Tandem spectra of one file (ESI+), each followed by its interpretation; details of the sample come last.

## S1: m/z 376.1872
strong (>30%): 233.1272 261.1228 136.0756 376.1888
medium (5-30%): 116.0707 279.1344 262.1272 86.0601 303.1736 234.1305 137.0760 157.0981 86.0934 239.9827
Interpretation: [M+H]+ of C19H25N3O5; probably Pro-Tyr-Pro, O=C(NC(Cc1ccc(O)cc1)C(=O)N1CCCC1C(=O)O)C1CCCN1 or a near isomer. Estimated probability 0.71. Observed at 73 s.
Peaks: 376.1888 C19H26N3O5+ precursor; 279.1344 C14H19N2O4+ (loss of C5H7NO); 261.1228 C14H17N2O3+ (loss of C5H9NO2); 233.1272 C13H17N2O2+ (loss of C6H9NO3); 136.0756 C8H10NO+; 116.0707 C5H10NO2+; 86.0601 C4H8NO+
Possible structures for C19H25N3O5 [M+H]+ (probability): 0.71 Pro-Tyr-Pro, O=C(NC(Cc1ccc(O)cc1)C(=O)N1CCCC1C(=O)O)C1CCCN1; 0.29 other

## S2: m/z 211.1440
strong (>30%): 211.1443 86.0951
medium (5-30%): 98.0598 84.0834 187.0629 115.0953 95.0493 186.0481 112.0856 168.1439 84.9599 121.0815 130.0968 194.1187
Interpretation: Likely formula C11H18N2O2 ([M+H]+, ion C11H19N2O2+). Observed at 62 s.

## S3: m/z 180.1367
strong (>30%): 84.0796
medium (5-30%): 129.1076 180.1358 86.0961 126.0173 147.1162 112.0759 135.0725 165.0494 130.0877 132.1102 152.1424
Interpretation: Best ion formula, uncertain: C11H18NO+. A better scan would help confirm this. Estimated probability 0.74. Observed at 73 s.
Peaks: 180.1358 C11H18NO+ precursor; 152.1424 C10H18N+ (loss of CO); 112.0759 C6H10NO+ (loss of C5H8); 86.0961 C5H12N+ (loss of C6H6O); 84.0796 C5H10N+ (loss of C6H8O)

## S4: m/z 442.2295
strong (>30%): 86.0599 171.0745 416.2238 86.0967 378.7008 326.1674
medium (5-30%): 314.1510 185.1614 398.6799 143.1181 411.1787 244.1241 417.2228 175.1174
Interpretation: Small ions: 143.1181 C7H15N2O+, 86.0967 C5H12N+, 86.0599 C4H8NO+. Possible markers: 86.0967 (leucine or isoleucine immonium). Observed at 69 s.

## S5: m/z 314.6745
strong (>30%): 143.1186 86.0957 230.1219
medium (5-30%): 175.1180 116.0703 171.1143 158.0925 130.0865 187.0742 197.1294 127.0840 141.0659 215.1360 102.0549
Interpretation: Small ions: 102.0549 C4H8NO2+, 86.0957 C5H12N+. Possible markers: 86.0957 (leucine or isoleucine immonium). Observed at 74 s.

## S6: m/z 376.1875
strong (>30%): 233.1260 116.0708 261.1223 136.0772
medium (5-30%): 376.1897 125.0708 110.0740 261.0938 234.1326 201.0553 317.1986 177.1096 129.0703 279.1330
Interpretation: Best ion formula, uncertain: C19H26N3O5+. Estimated probability 0.58. Observed at 75 s.
Peaks: 376.1897 C19H26N3O5+ precursor; 279.1330 C14H19N2O4+ (loss of C5H7NO); 261.1223 C14H17N2O3+ (loss of C5H9NO2); 234.1326 C10H20NO5+ (loss of C9H6N2); 201.0553 C12H9O3+ (loss of C7H17N3O2); 129.0703 C10H9+; 125.0708 C6H9N2O+; 116.0708 C5H10NO2+
Possible structures for C19H25N3O5 [M+H]+ (probability): 0.19 Pro-Tyr-Pro, O=C(NC(Cc1ccc(O)cc1)C(=O)N1CCCC1C(=O)O)C1CCCN1; 0.08 Tyr-Pro-Pro, NC(Cc1ccc(O)cc1)C(=O)N1CCCC1C(=O)N1CCCC1C(=O)O; 0.04 O=C(NC(Cc1ccccc1O)C(=O)N1CCCC1C(=O)O)C1CCCN1 (in silico); 0.03 O=C(NC(Cc1cccc(O)c1)C(=O)N1CCCC1C(=O)O)C1CCCN1 (in silico); 0.66 other

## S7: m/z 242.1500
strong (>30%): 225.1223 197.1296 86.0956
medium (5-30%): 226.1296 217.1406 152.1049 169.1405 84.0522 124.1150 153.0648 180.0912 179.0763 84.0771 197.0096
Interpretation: Likely formula C11H19N3O3 ([M+H]+, ion C11H20N3O3+). Likely class: Carboxylic acids and derivatives. Estimated probability 0.81. Observed at 71 s.
Peaks: 226.1296 C11H18N2O3+•; 225.1223 C11H17N2O3+ (loss of NH3); 153.0648 C7H9N2O2+ (loss of C4H11NO); 86.0956 C5H12N+ (loss of C6H8N2O3)

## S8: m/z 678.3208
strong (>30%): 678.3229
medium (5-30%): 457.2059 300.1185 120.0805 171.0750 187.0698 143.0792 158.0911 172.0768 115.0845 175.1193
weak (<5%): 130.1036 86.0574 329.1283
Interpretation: Best ion formula, uncertain: C29H44N9O10+. A better scan would help confirm this. Estimated probability 0.78. Observed at 66 s.
Peaks: 678.3229 C29H44N9O10+ precursor; 187.0698 C7H11N2O4+; 175.1193 C6H15N4O2+; 171.0750 C7H11N2O3+; 158.0911 C6H12N3O2+

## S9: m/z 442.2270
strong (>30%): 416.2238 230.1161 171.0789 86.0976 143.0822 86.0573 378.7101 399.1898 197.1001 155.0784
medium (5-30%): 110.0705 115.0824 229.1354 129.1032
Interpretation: No confident match or formula. Observed at 71 s.

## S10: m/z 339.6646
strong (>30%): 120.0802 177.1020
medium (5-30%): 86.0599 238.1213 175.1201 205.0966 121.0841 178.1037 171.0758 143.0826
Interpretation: Small ions: 86.0599 C4H8NO+. Observed at 65 s.

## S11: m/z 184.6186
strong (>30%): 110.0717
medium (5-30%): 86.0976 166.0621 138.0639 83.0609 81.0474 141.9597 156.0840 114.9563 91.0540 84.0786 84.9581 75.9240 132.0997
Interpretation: Unassigned. Observed at 74 s.

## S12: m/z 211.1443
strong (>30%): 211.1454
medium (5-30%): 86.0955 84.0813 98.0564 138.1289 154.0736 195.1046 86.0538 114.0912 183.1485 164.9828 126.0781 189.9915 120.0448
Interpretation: Mass differences fit CO to 183.1485. Small ions: 86.0955 C5H12N+, 84.0813 C5H10N+. Possible markers: 86.0955 (leucine or isoleucine immonium), 84.0813 (lysine or pipecolate immonium). Observed at 74 s.

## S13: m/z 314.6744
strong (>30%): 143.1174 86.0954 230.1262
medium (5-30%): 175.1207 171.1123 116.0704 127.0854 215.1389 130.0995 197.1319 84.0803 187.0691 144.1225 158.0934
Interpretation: Small ions: 86.0954 C5H12N+, 84.0803 C5H10N+. Possible markers: 86.0954 (leucine or isoleucine immonium). Observed at 72 s.

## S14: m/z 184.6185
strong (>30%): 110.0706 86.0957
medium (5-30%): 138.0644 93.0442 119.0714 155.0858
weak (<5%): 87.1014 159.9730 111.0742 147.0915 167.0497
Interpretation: No annotation. Observed at 75 s.

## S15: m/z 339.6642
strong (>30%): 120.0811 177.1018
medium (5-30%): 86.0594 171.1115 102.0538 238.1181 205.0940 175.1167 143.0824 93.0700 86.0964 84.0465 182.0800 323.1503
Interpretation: Small ions: 102.0538 C4H8NO2+, 93.0700 C7H9+, 86.0964 C5H12N+, 86.0594 C4H8NO+. Observed at 64 s.

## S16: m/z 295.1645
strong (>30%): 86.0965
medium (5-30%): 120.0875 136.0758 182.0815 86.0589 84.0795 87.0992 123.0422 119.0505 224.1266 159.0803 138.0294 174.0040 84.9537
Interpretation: [M+H]+ of C15H22N2O4; a weak lead is H-Leu-Tyr-OH, CC(C)CC(N)C(=O)NC(Cc1ccc(O)cc1)C(=O)O or something close to it. Likely class: Carboxylic acids and derivatives. Estimated probability 0.58. Observed at 62 s.
Peaks: 224.1266 C12H18NO3+ (loss of C3H5NO); 182.0815 C9H12NO3+ (loss of C6H11NO); 159.0803 C11H11O+ (loss of C4H12N2O3); 136.0758 C8H10NO+ (loss of C7H13NO3); 86.0965 C5H12N+; 86.0589 C4H8NO+; 84.0795 C5H10N+
Possible structures for C15H22N2O4 [M+H]+ (probability): 0.21 H-Leu-Tyr-OH, CC(C)CC(N)C(=O)NC(Cc1ccc(O)cc1)C(=O)O; 0.11 Ile-Tyr, CCC(C)C(N)C(=O)NC(Cc1ccc(O)cc1)C(=O)O; 0.68 other

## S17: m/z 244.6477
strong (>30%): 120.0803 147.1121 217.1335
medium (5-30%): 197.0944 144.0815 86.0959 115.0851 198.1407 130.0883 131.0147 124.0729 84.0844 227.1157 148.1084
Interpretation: No confident match or formula. Observed at 63 s.

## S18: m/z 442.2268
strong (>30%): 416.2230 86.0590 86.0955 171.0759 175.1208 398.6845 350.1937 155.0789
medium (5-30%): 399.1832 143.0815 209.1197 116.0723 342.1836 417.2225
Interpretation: Small ions: 86.0955 C5H12N+, 86.0590 C4H8NO+. Possible markers: 86.0955 (leucine or isoleucine immonium). Observed at 73 s.

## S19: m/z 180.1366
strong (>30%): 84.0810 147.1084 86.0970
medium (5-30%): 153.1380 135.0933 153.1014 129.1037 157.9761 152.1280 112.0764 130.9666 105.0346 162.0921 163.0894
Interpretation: Small ions: 86.0970 C5H12N+, 84.0810 C5H10N+. Possible markers: 86.0970 (leucine or isoleucine immonium), 84.0810 (lysine or pipecolate immonium). Observed at 67 s.

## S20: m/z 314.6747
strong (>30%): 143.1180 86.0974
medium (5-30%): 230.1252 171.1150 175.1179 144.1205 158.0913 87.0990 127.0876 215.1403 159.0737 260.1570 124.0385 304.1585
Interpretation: Small ions: 86.0974 C5H12N+. Possible markers: 86.0974 (leucine or isoleucine immonium). Observed at 73 s.

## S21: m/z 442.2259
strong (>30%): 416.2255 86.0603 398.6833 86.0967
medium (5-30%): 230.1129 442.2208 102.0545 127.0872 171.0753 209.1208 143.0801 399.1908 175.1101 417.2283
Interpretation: Small ions: 127.0872 C6H11N2O+, 102.0545 C4H8NO2+, 86.0967 C5H12N+, 86.0603 C4H8NO+. Possible markers: 86.0967 (leucine or isoleucine immonium). Observed at 72 s.

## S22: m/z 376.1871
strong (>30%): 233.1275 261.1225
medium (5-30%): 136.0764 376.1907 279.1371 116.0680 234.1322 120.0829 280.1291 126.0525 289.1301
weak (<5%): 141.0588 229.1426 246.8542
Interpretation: [M+H]+ of C19H25N3O5; probably Pro-Tyr-Pro, O=C(NC(Cc1ccc(O)cc1)C(=O)N1CCCC1C(=O)O)C1CCCN1 or a near isomer. Estimated probability 0.71. Observed at 74 s.
Peaks: 280.1291 C13H18N3O4+ (loss of C6H8O); 279.1371 C17H17N3O+•; 261.1225 C14H17N2O3+ (loss of C5H9NO2); 233.1275 C13H17N2O2+ (loss of C6H9NO3); 229.1426 C12H21O4+ (loss of C7H5N3O); 136.0764 C8H10NO+
Possible structures for C19H25N3O5 [M+H]+ (probability): 0.71 Pro-Tyr-Pro, O=C(NC(Cc1ccc(O)cc1)C(=O)N1CCCC1C(=O)O)C1CCCN1; 0.29 other

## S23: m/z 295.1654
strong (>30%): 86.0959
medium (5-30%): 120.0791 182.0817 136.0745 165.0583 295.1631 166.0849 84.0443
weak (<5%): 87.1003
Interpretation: [M+H]+ of C15H22N2O4; a weak lead is H-Leu-Tyr-OH, CC(C)CC(N)C(=O)NC(Cc1ccc(O)cc1)C(=O)O or something close to it. Likely class: Carboxylic acids and derivatives. Estimated probability 0.52. Observed at 61 s.
Peaks: 295.1631 C15H23N2O4+ precursor; 182.0817 C9H12NO3+ (loss of C6H11NO); 166.0849 C9H12NO2+ (loss of C6H11NO2); 136.0745 C8H10NO+ (loss of C7H13NO3); 86.0959 C5H12N+; 84.0443 C4H6NO+
Possible structures for C15H22N2O4 [M+H]+ (probability): 0.52 H-Leu-Tyr-OH, CC(C)CC(N)C(=O)NC(Cc1ccc(O)cc1)C(=O)O; 0.11 Ile-Tyr, CCC(C)C(N)C(=O)NC(Cc1ccc(O)cc1)C(=O)O; 0.37 other

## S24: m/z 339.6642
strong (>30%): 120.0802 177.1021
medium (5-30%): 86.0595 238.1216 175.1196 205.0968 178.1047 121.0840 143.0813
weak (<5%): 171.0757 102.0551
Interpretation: Small ions: 86.0595 C4H8NO+. Observed at 66 s.

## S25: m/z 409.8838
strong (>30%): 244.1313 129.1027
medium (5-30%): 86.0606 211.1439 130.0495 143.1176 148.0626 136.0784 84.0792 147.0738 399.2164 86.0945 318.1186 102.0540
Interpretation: Small ions: 130.0495 C5H8NO3+, 129.1027 C6H13N2O+, 102.0540 C4H8NO2+, 86.0606 C4H8NO+. Observed at 68 s.

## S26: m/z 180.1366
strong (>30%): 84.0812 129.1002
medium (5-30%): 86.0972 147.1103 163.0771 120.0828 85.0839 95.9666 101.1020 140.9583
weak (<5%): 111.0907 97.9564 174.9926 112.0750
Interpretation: Small ions: 86.0972 C5H12N+, 84.0812 C5H10N+. Possible markers: 86.0972 (leucine or isoleucine immonium), 84.0812 (lysine or pipecolate immonium). Observed at 75 s.

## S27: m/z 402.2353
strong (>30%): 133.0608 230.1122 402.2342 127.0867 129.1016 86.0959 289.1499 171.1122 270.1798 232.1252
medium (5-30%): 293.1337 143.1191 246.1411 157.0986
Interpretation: Best ion formula, uncertain: C17H32N5O6+. A better scan would help confirm this. Estimated probability 0.82. Observed at 66 s.
Peaks: 289.1499 C11H21N4O5+ (loss of C6H11NO); 270.1798 C13H24N3O3+ (loss of C4H8N2O3); 230.1122 C9H16N3O4+ (loss of C8H16N2O2); 171.1122 C8H15N2O2+; 133.0608 C4H9N2O3+; 129.1016 C6H13N2O+; 127.0867 C6H11N2O+; 86.0959 C5H12N+

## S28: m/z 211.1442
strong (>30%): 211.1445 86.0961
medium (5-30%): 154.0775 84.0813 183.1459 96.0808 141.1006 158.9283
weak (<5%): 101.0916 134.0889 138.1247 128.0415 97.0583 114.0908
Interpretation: Likely formula C11H18N2O2 ([M+H]+, ion C11H19N2O2+). Likely class: Carboxylic acids and derivatives. Estimated probability 0.87. Observed at 71 s.
Peaks: 211.1445 C11H19N2O2+ precursor; 141.1006 C7H13N2O+ (loss of C4H6O); 114.0908 C6H12NO+ (loss of C5H7NO); 96.0808 C6H10N+ (loss of C5H9NO2); 86.0961 C5H12N+ (loss of C6H7NO2); 84.0813 C5H10N+ (loss of C6H9NO2)
Possible structures for C11H18N2O2 [M+H]+ (probability): 0.21 Cyclo(proline-leucine), CC(C)CC1NC(=O)C2CCCN2C1=O; 0.03 CCCCC1NC(=O)C2CCCN2C1=O; 0.76 other

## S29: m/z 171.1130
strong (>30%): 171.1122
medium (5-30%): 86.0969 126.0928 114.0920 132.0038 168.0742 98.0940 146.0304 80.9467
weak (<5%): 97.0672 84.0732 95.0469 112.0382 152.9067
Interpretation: Likely formula C8H14N2O2 ([M+H]+, ion C8H15N2O2+). Observed at 65 s.

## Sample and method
Study organism: Homo sapiens
Acquired on: maXis
Sample: strain: Rothia dentocariosa M567; extract: SPE, 100% methanol elution; medium: brain heart infusion broth; material: culture supernatant; method: C18 reverse phase, positive ESI, maXis Impact HD; setting: aerobic
Study: HMP cultures full set
